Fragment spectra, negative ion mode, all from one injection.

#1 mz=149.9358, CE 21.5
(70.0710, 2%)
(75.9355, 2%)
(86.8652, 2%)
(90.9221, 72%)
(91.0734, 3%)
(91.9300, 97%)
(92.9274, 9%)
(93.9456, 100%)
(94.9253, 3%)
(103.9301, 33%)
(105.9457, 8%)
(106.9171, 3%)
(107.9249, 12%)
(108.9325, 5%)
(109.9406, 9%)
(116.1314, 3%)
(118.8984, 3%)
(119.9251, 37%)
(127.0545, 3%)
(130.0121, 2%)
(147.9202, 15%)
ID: Reads as inorganic or metal-containing ion. tR 255 s.

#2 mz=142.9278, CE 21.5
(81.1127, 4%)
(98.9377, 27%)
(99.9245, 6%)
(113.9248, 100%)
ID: Reads as inorganic or metal-containing ion. tR 255 s.

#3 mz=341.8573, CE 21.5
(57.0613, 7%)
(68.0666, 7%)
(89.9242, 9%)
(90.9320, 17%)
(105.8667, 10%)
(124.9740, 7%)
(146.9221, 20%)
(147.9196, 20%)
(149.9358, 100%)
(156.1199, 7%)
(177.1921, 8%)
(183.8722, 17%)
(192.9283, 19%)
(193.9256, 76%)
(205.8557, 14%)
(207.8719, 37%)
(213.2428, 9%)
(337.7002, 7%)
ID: Reads as inorganic or metal-containing ion. tR 256 s.

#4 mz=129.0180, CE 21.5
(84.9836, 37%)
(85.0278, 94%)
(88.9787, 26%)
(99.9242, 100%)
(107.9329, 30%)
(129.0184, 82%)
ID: Reads as inorganic or metal-containing ion. The spectrum may be mixed. tR 256 s.

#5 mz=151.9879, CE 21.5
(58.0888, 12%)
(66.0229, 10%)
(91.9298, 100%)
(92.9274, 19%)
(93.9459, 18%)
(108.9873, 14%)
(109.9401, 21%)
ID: Reads as inorganic or metal-containing ion. tR 256 s.

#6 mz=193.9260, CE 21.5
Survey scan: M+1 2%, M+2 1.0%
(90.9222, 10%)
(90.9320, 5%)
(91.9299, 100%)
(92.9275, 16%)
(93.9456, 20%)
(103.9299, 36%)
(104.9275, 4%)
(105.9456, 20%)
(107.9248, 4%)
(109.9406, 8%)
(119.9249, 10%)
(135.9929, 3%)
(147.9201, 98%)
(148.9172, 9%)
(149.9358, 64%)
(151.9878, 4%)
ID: Reads as inorganic or metal-containing ion. tR 257 s.

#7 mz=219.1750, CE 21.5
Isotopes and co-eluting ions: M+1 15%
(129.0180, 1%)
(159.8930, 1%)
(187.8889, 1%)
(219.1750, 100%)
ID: Tentative composition C15H23O-. This scan alone may not settle the call. tR 257 s.

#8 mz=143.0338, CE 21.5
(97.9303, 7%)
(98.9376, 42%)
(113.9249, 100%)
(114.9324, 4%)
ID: Reads as inorganic or metal-containing ion. The spectrum may be mixed. tR 257 s.

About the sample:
Sample origin: Solanum lycopersicum
Mass spectrometer: Thermo Q Exactive Plus Orbitrap
Strain: Moneymaker
Material: roots
Treatment: control (no waterlogging)
Method: C30 reversed phase, negative mode
Extract: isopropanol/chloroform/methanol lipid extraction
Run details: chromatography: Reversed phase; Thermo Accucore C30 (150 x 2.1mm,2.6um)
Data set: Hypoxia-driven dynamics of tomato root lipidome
